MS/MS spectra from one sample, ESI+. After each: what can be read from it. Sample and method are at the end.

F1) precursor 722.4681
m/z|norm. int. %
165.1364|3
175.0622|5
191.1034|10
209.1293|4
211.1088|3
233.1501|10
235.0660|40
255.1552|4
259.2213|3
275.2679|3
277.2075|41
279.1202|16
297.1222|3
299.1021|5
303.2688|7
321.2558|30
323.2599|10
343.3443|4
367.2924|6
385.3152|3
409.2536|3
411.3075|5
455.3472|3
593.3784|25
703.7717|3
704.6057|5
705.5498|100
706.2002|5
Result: Ion formula C36H68NO13+; adduct and structure open. A better scan would help confirm this. Some main peaks are unassigned, so the spectrum may be mixed. Observed at 14.7 min.

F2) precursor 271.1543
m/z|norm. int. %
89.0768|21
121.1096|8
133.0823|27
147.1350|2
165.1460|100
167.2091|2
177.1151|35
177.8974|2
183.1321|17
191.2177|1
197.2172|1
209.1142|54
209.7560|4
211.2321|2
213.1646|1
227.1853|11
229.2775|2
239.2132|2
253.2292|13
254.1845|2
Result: Ion formula C14H23O5+; adduct and structure open. A better scan would help confirm this. Some main peaks are unassigned, so the spectrum may be mixed. Observed at 14.9 min.

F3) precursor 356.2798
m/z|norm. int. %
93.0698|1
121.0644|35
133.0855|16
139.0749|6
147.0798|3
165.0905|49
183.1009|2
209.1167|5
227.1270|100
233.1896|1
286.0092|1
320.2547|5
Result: Tentatively CC(C)(C)CC(C)(C)c1ccc(OCCOCCOCCO)cc1 or a related isomer (C20H34O4, [M+NH4]+). Likely class: Benzene and substituted derivatives. Estimated probability 0.52. Observed at 14.9 min.
Candidates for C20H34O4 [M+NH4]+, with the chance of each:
  CC(C)(C)CC(C)(C)c1ccc(OCCOCCOCCO)cc1 (47%)
  CCCCCC(C)(C)c1ccc(OCCOCCOCCO)cc1 (6%)
  not listed (47%)
Fragment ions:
  227.1270 C12H19O4+
  165.0905 C10H13O2+
  139.0749 C8H11O2+
  121.0644 C8H9O+

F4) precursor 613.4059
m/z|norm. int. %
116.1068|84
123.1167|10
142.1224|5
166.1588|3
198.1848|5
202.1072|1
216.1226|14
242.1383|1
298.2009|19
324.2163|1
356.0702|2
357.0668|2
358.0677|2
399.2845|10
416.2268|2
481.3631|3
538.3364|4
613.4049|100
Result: C32H57N2O9+; most likely C32H56N2O9 as [M+H]+. No structure assigned. Estimated probability 0.76. Observed at 15.0 min.
Fragment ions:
  613.4049 precursor
  538.3364 C29H48NO8+ loss of C3H9NO
  399.2845 C21H39N2O5+
  298.2009 C16H28NO4+
  216.1226 C10H18NO4+
  198.1848 C12H24NO+
  142.1224 C8H16NO+
  123.1167 C9H15+
  116.1068 C6H14NO+

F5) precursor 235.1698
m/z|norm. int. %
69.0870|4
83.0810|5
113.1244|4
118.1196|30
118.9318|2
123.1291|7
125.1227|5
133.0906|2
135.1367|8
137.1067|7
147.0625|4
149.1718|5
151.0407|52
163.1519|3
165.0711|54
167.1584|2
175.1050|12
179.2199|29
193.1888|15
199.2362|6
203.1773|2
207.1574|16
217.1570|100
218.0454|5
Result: Ion formula C15H23O2+; adduct and structure open. A better scan would help confirm this. Some main peaks are unassigned, so the spectrum may be mixed. Observed at 15.1 min.

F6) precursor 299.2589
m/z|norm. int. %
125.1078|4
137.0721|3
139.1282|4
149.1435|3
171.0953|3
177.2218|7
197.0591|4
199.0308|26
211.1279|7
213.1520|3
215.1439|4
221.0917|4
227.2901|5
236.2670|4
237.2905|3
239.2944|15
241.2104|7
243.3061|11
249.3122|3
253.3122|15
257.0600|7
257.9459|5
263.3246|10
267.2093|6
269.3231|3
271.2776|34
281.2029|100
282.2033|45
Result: Ion formula probably C18H35O3+. A better scan would help confirm this. Some main peaks are unassigned, so the spectrum may be mixed. Observed at 15.2 min.

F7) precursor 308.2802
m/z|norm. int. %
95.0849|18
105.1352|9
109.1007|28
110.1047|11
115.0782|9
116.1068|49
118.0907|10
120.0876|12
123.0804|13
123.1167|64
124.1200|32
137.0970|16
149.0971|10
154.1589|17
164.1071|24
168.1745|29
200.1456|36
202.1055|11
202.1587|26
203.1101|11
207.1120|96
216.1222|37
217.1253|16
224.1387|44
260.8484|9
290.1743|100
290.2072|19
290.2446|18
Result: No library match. No confident formula. Low-mass fragments fit 95.0849 C7H11+. Observed at 15.2 min.

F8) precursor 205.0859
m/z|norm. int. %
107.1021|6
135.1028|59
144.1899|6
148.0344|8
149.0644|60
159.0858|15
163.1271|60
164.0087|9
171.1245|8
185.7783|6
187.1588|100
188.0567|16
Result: Ion formula C12H13O3+; adduct and structure open. A better scan would help confirm this. Some main peaks are unassigned, so the spectrum may be mixed. Observed at 15.2 min.

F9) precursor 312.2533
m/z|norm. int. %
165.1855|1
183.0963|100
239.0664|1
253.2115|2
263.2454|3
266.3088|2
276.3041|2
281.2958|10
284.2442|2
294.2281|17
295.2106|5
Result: Ion formula probably C18H34NO3+. A better scan would help confirm this. Some main peaks are unassigned, so the spectrum may be mixed. Observed at 15.3 min.

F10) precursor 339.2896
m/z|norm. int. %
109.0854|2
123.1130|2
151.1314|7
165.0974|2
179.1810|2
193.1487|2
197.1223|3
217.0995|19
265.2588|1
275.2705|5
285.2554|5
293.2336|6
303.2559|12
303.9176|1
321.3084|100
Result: Ion formula C21H39O3+; adduct and structure open. A better scan would help confirm this. Some main peaks are unassigned, so the spectrum may be mixed. Observed at 15.4 min.

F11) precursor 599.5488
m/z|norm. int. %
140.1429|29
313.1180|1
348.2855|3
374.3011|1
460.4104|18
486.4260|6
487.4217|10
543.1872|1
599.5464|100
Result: C35H67N8+; most likely C35H66N8 as [M+H]+. No structure assigned. Likely class: Organonitrogen compounds. Estimated probability 0.88. Observed at 15.6 min.
Candidates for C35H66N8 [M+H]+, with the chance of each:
  CC(C)(C)CC(C)(C)Nc1nc2nc(n1)N(C1CC(C)(C)NC(C)(C)C1)CCCCCCN2C1CC(C)(C)NC(C)(C)C1 (25%)
  Cc1nc(NC2CCCCC2)nc(N(CCCCCCN(C)C2CC(C)(C)NC(C)(C)C2)C2CC(C)(C)NC(C)(C)C2)n1 (6%)
  not listed (69%)
Fragment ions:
  599.5464 precursor
  487.4217 C27H51N8+
  486.4260 C28H52N7+
  460.4104 C26H50N7+
  348.2855 C18H34N7+
  140.1429 C9H18N+

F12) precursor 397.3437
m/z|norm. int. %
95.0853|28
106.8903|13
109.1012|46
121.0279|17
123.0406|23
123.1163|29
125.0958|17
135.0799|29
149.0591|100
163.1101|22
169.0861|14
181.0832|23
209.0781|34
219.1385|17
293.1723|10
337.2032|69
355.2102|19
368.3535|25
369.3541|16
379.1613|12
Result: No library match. No confident formula. Low-mass fragments fit 123.1163 C9H15+, 109.1012 C8H13+, 95.0853 C7H11+. Observed at 15.7 min.

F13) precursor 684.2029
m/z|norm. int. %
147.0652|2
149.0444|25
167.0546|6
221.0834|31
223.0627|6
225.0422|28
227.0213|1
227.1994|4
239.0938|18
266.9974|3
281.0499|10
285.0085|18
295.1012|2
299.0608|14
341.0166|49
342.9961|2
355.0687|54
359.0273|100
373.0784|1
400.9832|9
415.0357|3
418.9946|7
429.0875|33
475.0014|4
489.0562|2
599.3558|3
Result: Likely siloxane background ion. Estimated probability 0.95. Observed at 15.7 min.

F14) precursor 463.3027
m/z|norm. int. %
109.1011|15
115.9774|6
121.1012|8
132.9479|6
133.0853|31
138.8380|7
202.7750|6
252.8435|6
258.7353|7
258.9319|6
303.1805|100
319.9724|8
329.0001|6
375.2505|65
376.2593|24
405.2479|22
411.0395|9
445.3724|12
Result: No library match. Tentative formulas, best first: C27H43O6+ (score 0.13, explains 51%). Low-mass fragments fit 121.1012 C9H13+, 109.1011 C8H13+. Observed at 15.8 min.

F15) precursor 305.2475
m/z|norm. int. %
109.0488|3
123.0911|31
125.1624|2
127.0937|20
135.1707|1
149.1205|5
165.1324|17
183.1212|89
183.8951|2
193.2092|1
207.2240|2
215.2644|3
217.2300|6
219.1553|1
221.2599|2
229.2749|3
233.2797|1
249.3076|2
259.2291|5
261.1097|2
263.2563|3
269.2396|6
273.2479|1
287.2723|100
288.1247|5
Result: Ion formula C20H33O2+; adduct and structure open. A better scan would help confirm this. Some main peaks are unassigned, so the spectrum may be mixed. Observed at 16.0 min.

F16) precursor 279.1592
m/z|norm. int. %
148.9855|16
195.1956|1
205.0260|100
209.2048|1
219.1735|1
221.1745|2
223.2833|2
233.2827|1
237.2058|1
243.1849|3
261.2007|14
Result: Ion formula C16H23O4+; adduct and structure open. A better scan would help confirm this. Some main peaks are unassigned, so the spectrum may be mixed. Observed at 16.1 min.

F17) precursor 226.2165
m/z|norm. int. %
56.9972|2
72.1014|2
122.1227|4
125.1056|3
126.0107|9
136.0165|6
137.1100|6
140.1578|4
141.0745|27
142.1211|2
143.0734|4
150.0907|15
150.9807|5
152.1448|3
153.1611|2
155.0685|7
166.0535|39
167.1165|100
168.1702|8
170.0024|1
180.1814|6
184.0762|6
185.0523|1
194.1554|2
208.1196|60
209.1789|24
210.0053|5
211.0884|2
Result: Ion formula probably C14H28NO+. A better scan would help confirm this. Some main peaks are unassigned, so the spectrum may be mixed. Observed at 16.2 min.

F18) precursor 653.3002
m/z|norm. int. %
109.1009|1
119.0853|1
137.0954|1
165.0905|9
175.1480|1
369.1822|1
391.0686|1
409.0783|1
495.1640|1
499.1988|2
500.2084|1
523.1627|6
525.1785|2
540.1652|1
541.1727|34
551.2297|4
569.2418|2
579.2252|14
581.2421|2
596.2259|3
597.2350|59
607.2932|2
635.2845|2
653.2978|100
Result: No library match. Tentative formulas, best first: C29H49O16+ (score 0.63, explains 95%). If right, neutral C29H48O16, [M+H]+. Assuming C29H49O16+: assigned ions: 597.2350 C25H41O16+, 579.2252 C25H39O15+, 551.2297 C24H39O14+, 541.1727 C21H33O16+, 523.1627 C21H31O15+, 165.0905 C10H13O2+. Precursor loses C4H8 to 597.2350. Observed at 16.2 min.

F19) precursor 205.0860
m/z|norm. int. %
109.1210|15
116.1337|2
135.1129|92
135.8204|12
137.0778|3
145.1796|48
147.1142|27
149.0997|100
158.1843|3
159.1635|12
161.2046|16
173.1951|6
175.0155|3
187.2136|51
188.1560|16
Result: Ion formula C12H13O3+; adduct and structure open. A better scan would help confirm this. Some main peaks are unassigned, so the spectrum may be mixed. Observed at 16.3 min.

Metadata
Species: Homo sapiens
Mass spectrometer: LTQ Orbitrap Velos
Study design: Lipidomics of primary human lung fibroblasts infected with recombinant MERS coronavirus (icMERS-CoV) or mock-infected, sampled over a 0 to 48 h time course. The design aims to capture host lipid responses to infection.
Time: 48 h
Method: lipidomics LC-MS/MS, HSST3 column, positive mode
Material: primary lung fibroblasts
Treatment: icMERS-CoV infection
Study: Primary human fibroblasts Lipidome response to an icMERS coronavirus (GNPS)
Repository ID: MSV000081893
